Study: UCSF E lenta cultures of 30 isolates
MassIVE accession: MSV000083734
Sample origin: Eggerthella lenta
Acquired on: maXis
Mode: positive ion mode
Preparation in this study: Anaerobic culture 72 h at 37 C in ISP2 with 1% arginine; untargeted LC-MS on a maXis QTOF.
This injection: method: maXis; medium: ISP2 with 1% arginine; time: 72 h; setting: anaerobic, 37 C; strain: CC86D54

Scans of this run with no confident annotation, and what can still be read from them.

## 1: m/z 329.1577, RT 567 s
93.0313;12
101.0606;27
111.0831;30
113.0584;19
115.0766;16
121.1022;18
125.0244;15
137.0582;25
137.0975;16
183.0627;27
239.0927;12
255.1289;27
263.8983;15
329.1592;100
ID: Best ion formula, uncertain: C14H26NaO7+. Another ion of the same compound would help confirm this.

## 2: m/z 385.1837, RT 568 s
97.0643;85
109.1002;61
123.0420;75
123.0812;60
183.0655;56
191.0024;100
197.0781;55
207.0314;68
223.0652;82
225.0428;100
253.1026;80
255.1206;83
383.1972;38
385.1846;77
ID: Best ion formula, uncertain: C19H29O8+. This scan alone may not settle the call. Much of the strong signal is not assigned to this ion.

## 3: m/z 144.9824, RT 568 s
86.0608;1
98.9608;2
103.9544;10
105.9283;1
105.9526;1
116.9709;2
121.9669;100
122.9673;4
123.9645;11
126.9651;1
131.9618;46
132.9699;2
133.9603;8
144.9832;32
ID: Likely inorganic or metal-containing ion. This scan alone may not settle the call. Estimated probability 0.74.

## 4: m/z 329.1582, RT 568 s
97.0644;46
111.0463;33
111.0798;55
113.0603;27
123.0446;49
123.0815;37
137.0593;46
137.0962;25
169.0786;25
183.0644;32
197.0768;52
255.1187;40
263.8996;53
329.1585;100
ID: Best ion formula, uncertain: C14H26NaO7+. Another ion of the same compound would help confirm this.

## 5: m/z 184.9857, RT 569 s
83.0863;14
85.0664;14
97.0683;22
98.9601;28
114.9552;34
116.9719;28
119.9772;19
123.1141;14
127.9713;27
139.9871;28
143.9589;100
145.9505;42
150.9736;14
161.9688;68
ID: Likely inorganic or metal-containing ion. Estimated probability 0.65.

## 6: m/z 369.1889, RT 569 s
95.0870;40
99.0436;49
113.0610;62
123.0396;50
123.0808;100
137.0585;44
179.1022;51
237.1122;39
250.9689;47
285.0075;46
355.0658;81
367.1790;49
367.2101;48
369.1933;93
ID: Best ion formula, uncertain: C19H29O7+. This scan alone may not settle the call. Much of the strong signal is not assigned to this ion.

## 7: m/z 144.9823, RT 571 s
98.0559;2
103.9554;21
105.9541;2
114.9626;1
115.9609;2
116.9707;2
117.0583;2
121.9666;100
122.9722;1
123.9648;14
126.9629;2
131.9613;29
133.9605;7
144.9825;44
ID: Likely inorganic or metal-containing ion. Estimated probability 0.80.

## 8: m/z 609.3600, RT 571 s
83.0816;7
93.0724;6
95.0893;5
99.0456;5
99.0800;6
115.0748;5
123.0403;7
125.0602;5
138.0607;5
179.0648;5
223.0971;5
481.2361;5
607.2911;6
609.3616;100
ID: Best ion formula, uncertain: C31H54NaO10+. This scan alone may not settle the call.

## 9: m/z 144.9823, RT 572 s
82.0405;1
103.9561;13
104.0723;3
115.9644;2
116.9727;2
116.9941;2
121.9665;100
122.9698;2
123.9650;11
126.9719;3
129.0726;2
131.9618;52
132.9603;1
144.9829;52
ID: Likely inorganic or metal-containing ion. Estimated probability 0.80.

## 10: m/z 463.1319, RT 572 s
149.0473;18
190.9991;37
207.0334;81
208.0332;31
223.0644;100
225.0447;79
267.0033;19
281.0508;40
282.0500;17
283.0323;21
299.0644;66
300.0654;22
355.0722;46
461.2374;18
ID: No confident formula. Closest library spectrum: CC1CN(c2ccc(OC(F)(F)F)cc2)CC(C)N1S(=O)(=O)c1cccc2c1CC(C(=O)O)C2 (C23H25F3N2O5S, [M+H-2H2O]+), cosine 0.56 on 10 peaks; too weak to name it.

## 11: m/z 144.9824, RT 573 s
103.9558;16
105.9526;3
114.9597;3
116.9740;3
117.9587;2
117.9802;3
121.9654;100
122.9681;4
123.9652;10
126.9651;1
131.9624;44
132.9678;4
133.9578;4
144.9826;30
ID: Likely inorganic or metal-containing ion. Estimated probability 0.80.

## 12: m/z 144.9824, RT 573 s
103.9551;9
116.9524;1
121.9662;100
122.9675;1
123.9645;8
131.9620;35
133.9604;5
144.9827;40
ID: Likely inorganic or metal-containing ion. This scan alone may not settle the call. Estimated probability 0.72.

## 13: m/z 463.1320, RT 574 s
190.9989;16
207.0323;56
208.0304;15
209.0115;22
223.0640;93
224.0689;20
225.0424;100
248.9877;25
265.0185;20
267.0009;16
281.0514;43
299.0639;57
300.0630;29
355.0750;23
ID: No confident formula. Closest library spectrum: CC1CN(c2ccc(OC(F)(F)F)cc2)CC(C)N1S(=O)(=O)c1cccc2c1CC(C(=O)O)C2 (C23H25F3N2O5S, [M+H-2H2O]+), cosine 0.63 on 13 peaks; too weak to name it.

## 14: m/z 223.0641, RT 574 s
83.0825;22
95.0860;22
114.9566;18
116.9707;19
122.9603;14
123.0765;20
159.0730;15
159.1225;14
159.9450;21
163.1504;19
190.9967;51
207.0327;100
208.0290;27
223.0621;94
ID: Low-mass fragments fit 95.0860 C7H11+. No confident formula. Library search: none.

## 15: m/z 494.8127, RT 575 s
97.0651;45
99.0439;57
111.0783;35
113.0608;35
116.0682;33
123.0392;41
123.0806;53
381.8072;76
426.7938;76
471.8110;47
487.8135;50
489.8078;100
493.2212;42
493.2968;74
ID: Low-mass fragments fit 113.0608 C6H9O2+. No confident formula. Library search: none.

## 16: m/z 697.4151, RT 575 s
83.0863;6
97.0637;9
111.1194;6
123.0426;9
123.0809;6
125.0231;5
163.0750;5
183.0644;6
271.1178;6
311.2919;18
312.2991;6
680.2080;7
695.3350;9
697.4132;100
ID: Low-mass fragments fit 123.0809 C8H11O+, 83.0863 C6H11+. No confident formula. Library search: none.

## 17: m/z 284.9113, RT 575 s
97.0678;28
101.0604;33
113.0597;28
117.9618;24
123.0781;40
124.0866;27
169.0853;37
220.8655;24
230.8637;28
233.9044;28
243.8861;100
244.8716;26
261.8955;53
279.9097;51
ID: No confident formula. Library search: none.

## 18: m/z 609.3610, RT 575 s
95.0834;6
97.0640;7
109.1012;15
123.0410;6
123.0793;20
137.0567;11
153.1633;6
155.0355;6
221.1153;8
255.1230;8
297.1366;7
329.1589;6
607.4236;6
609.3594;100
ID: Best ion formula, uncertain: C31H54NaO10+. This scan alone may not settle the call. Estimated probability 0.69.
Assigned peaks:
  97.0640 C6H9O+
  109.1012 C8H13+
  123.0410 C5H8NaO2+
  123.0793 C6H12NaO+
  137.0567 C6H10NaO2+
  153.1633 C11H21+
  221.1153 C11H18NaO3+
  255.1230 C13H19O5+
  609.3594 precursor

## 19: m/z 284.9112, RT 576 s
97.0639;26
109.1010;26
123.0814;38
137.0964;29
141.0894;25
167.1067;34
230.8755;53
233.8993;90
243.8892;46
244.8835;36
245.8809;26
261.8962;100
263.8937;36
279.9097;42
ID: No confident formula. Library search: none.

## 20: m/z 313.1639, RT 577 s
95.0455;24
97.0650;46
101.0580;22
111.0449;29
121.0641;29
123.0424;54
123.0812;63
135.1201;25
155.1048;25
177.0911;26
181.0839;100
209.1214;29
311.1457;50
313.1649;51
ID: Best ion formula, uncertain: C16H25O6+. This scan alone may not settle the call. Much of the strong signal is not assigned to this ion.

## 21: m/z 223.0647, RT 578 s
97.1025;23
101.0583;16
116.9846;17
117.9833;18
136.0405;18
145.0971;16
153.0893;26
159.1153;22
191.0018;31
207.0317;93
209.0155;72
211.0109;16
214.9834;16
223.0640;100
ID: No confident formula. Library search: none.

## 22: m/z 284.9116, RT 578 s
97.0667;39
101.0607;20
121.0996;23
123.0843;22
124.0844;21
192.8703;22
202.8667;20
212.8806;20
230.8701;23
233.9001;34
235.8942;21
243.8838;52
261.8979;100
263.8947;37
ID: No confident formula. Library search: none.

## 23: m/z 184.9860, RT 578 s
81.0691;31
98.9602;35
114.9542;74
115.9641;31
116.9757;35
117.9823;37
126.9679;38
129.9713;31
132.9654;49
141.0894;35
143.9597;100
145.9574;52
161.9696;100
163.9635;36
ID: Likely inorganic or metal-containing ion. Estimated probability 0.65.

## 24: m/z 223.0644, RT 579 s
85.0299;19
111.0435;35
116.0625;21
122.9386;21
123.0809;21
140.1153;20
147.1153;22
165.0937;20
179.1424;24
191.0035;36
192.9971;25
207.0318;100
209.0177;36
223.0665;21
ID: No confident formula. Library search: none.

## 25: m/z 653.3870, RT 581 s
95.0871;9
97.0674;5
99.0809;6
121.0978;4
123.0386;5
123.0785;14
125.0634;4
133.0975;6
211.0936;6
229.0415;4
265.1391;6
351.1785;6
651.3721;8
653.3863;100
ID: Low-mass fragments fit 99.0809 C6H11O+. No confident formula. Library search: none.

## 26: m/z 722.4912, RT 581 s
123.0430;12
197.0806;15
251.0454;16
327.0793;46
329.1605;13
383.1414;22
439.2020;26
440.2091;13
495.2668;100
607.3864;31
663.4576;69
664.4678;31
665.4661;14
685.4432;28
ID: No confident formula. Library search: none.

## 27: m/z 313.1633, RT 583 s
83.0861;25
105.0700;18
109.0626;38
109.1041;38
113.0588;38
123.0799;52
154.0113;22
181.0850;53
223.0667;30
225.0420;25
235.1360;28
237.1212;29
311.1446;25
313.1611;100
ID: Low-mass fragments fit 105.0700 C8H9+, 83.0861 C6H11+. No confident formula. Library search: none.

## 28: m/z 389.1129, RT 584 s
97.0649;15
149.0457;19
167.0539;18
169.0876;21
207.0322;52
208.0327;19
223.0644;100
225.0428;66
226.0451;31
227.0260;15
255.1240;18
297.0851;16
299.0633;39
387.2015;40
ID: Best ion formula, uncertain: C20H16F3N2O3+. This scan alone may not settle the call. Estimated probability 0.82.
Assigned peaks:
  97.0649 C6H9O+
  167.0539 C9H7F2N+•
  225.0428 C13H7NO3+•

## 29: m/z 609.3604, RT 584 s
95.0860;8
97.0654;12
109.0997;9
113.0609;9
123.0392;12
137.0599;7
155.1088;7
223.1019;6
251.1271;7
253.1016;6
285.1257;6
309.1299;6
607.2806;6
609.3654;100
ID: Best ion formula, uncertain: C31H54NaO10+. This scan alone may not settle the call. Estimated probability 0.59.
Assigned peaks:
  95.0860 C7H11+
  97.0654 C6H9O+
  113.0609 C6H9O2+
  137.0599 C8H9O2+
  253.1016 C20H13+
  609.3654 precursor
